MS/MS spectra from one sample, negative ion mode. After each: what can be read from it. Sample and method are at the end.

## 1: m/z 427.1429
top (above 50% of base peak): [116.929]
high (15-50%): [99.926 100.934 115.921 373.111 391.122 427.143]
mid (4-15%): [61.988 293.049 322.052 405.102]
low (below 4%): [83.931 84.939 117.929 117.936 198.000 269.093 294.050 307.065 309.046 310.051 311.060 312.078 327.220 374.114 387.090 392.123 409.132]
Losses from the precursor: 2 H2O to 391.122, 3 H2O to 373.111. Collision energy 27.5.

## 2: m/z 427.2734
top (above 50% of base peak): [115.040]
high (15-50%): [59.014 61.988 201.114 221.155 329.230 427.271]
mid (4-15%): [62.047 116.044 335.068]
Low-mass fragments fit 115.040 C5H7O3-, 59.014 C2H3O2-. Collision energy 27.5.

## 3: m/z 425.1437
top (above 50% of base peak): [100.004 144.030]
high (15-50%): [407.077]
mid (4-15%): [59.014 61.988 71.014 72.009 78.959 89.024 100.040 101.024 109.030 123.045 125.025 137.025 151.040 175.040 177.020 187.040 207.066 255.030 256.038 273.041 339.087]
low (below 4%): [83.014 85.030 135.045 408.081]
Low-mass fragments fit 125.025 C6H5O3-, 109.030 C6H5O2-, 101.024 C4H5O3-, 100.040 C4H6NO2-, 100.004 C3H2NO3-, 72.009 C2H2NO2-, 71.014 C3H3O2-, 59.014 C2H3O2-. Collision energy 27.5.

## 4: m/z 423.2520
top (above 50% of base peak): [255.233 [C16H31O2-]]
high (15-50%): [423.252 [precursor]]
mid (4-15%): [78.959 [O3P-] 110.985 [CH4O4P-] 167.012 [C4H8O5P-] 256.237]
low (below 4%): [69.049 152.996 185.021]
Tentatively CCCCCCCCCCCCCCCC(=O)OCC(O)COP(=O)(O)OC or a related isomer (C20H41O7P, [M-H]-). Class: Glycerophospholipids. Estimated probability 0.56. Collision energy 27.5.
Ranked candidates for C20H41O7P [M-H]-: CCCCCCCCCCCCCCCC(=O)OCC(O)COP(=O)(O)OC 56% | CCCCCCCCCCCCCCCC(=O)OC(CO)COP(=O)(O)OC (in silico) 4% | (2-methoxy-3-phosphonooxypropyl) hexadecanoate, CCCCCCCCCCCCCCCC(=O)OCC(COP(=O)(O)O)OC 4% | something else 36%

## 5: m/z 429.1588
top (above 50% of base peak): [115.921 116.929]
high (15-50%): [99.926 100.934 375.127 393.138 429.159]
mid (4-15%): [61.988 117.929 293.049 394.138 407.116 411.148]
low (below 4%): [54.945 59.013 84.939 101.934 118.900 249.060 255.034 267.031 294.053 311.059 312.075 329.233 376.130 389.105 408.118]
Losses from the precursor: 2 H2O to 393.138, 3 H2O to 375.127. Collision energy 27.5.

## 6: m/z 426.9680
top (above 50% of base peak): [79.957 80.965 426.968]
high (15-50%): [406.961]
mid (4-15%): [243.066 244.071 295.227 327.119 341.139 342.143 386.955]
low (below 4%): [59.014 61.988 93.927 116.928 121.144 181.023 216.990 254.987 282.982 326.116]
Reads as inorganic or metal-containing ion. Estimated probability 0.80. Collision energy 27.5.

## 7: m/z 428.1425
top (above 50% of base peak): [134.047 [C5H4N5-]]
mid (4-15%): [115.040 [C5H7O3-]]
low (below 4%): [71.050 107.037 135.052]
Ion formula probably C16H22N5O9-. Estimated probability 0.52. Collision energy 27.5.
Ranked candidates for C16H23N5O9 [M-H]-: Nc1ncnc2c1ncn2C1OC(COC2OC(CO)C(O)C(O)C2O)C(O)C1O (in silico) 10% | something else 90%

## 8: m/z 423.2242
top (above 50% of base peak): [71.014 [C3H3O2-] 101.025 [C4H5O3-] 291.182 [C14H27O6-] 423.224 [precursor]]
high (15-50%): [59.014 [C2H3O2-] 73.030 [C3H5O2-] 85.030 [C4H5O2-] 113.025 [C5H5O3-] 161.046 [C6H9O5-] 275.093]
mid (4-15%): [55.019 [C3H3O-] 83.014 [C4H3O2-] 89.025 [C3H5O3-] 99.009 [C4H3O3-] 125.025 [C6H5O3-] 134.037 [C8H6O2-•] 159.030 [C6H7O5-] 162.033 233.067 [C9H13O7-] 292.186]
low (below 4%): [57.034 87.009 95.014 97.030 115.040 131.035 147.030 161.025]
Tentatively CCCCCCCCOC1OC(COC2OCC(O)C(O)C2O)C(O)C(O)C1O or a related isomer (C19H36O10, [M-H]-). Estimated probability 0.70. Collision energy 27.5.

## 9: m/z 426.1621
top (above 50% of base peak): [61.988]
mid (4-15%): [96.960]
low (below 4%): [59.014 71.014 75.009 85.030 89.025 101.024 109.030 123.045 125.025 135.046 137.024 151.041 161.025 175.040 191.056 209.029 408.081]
Candidate ion formulas, none certain: C16H28NO12- (score 0.89, explains 82%); C17H32NO7S2- (score 0.08, explains 94%). Collision energy 27.5.

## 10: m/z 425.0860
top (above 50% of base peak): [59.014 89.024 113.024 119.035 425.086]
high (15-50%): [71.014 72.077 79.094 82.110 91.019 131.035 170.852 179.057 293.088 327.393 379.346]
Candidate ion formulas, none certain: C15H22O12P- (score 0.80, explains 70%); C22H17O9- (score 0.11, explains 63%); C16H22ClO11- (score 0.09, explains 70%). If right, neutral C15H23O12P, [M-H]-. Assuming C15H22O12P-: main product ions: 293.088 C11H17O9-, 179.057 C6H11O6-, 131.035 C5H7O4-, 119.035 C4H7O4-, 113.024 C5H5O3-, 89.024 C3H5O3-, 71.014 C3H3O2-, 59.014 C2H3O2-. Collision energy 27.5.

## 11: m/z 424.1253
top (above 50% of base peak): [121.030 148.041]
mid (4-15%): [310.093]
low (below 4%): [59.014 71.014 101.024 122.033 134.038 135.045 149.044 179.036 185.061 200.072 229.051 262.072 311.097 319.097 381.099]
Unknown. Collision energy 27.5.

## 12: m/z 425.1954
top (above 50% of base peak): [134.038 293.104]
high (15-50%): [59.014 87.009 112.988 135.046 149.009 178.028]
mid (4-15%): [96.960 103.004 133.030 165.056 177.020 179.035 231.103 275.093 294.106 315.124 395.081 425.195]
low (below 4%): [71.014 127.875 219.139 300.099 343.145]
Low-mass fragments fit 103.004 C3H3O4-, 87.009 C3H3O3-, 59.014 C2H3O2-. Candidate ion formulas, none certain: C25H29O6- (score 0.40, explains 90%). Collision energy 27.5.

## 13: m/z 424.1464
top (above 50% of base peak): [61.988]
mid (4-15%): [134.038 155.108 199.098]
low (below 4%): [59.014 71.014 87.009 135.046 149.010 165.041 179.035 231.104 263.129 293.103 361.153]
Candidate ion formulas, none certain: C16H26NO12- (score 0.89, explains 97%). Assuming C16H26NO12-: fragments: 199.098 C10H15O4-, 155.108 C9H15O2-. Collision energy 27.5.

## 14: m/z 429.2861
top (above 50% of base peak): [59.014 [C2H3O2-]]
mid (4-15%): [295.229 [C18H31O3-]]
low (below 4%): [114.896 149.824]
Ion formula probably C23H41O7-. Estimated probability 0.84. Collision energy 27.5.

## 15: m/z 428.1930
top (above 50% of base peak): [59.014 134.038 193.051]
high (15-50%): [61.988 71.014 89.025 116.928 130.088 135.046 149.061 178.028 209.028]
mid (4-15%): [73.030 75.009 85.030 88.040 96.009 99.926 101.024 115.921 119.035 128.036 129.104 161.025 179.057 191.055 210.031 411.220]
Candidate ion formulas, none certain: C20H30NO9- (score 0.84, explains 87%); C21H26N5O5- (score 0.09, explains 91%). Assuming C20H30NO9-: fragments: 193.051 C10H9O4-, 191.055 C7H11O6-, 179.057 C6H11O6-, 161.025 C9H5O3-, 149.061 C9H9O2-, 135.046 C8H7O2-, 130.088 C6H12NO2-, 128.036 C5H6NO3-, 119.035 C4H7O4-, 101.024 C4H5O3-, 96.009 C4H2NO2-, 89.025 C3H5O3-, 88.040 C3H6NO2-, 85.030 C4H5O2-, 75.009 C2H3O3-, 73.030 C3H5O2-, 71.014 C3H3O2-, 59.014 C2H3O2-. Collision energy 27.5.

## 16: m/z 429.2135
top (above 50% of base peak): [59.014 [C2H3O2-] 429.213 [precursor]]
high (15-50%): [71.014 [C3H3O2-] 89.025 [C3H5O3-] 101.025 [C4H5O3-] 113.025 [C5H5O3-] 119.035 [C4H7O4-]]
mid (4-15%): [73.030 [C3H5O2-] 83.014 [C4H3O2-] 85.030 [C4H5O2-] 128.036 179.108 [C11H15O2-] 205.124 [C13H17O2-] 249.113 [C14H17O4-] 249.150 [C15H21O3-]]
low (below 4%): [55.019 57.034 74.025 95.014 99.045 102.056 143.035 153.129 161.046 161.133 267.161 283.192 301.203]
Ion C21H33O9-, likely [M-H]- of C21H34O9; structure open. Estimated probability 0.71. Collision energy 27.5.

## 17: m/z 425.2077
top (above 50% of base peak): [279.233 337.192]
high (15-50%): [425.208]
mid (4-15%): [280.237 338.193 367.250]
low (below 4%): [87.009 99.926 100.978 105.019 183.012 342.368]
Ion formula probably C24H29N2O5-. Much of the strong signal is not assigned to this ion. Collision energy 27.5.

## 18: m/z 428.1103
top (above 50% of base peak): [209.072 [C13H9N2O-] 368.089 [C18H14N3O6- (C2H4O2 lost)]]
high (15-50%): [59.014 [C2H3O2-] 71.014 [C3H3O2-] 115.004 [C4H3O4-] 167.062 [C11H7N2-] 252.078 [C14H10N3O2-] 280.110 [C16H14N3O2-] 324.099 [C17H14N3O4-]]
mid (4-15%): [85.030 [C4H5O2-] 89.024 [C3H5O3-] 101.024 [C4H5O3-] 113.025 [C5H5O3-] 210.075 223.087 [C14H11N2O-] 236.083 [C14H10N3O-] 253.060 262.099 [C16H12N3O-] 294.090 [C16H12N3O3-] 350.077 [C18H12N3O5- (C2H6O3 lost)] 366.108 369.092 387.203 410.101 [C20H16N3O7- (H2O lost)] 428.111 [precursor]]
low (below 4%): [73.029 135.045 343.249]
Ion formula probably C20H18N3O8-. Estimated probability 0.83. Collision energy 27.5.

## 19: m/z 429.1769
top (above 50% of base peak): [59.014 [C2H3O2-] 181.050 [C9H9O4-]]
high (15-50%): [71.014 [C3H3O2-] 73.030 [C3H5O2-] 88.040 89.025 [C3H5O3-] 101.025 [C4H5O3-] 103.040 [C4H7O3-] 125.024 [C6H5O3-] 130.088 134.038 [C8H6O2-•] 135.045 [C8H7O2-] 179.035 [C9H7O4-] 193.051 [C10H9O4-] 385.245 429.179 [precursor]]
mid (4-15%): [83.014 [C4H3O2-] 85.029 [C4H5O2-] 87.009 [C3H3O3-] 109.030 [C6H5O2-] 113.024 [C5H5O3-] 121.029 [C7H5O2-] 137.025 [C7H5O3-] 137.061 [C8H9O2-] 153.020 [C7H5O4-] 161.025 [C9H5O3-] 167.035 [C8H7O4-] 394.197]
Ion formula probably C20H29O10-. Estimated probability 0.87. Collision energy 27.5.

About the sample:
Source given for the study: Clematis chinensis
MS platform: Q Exactive
Project: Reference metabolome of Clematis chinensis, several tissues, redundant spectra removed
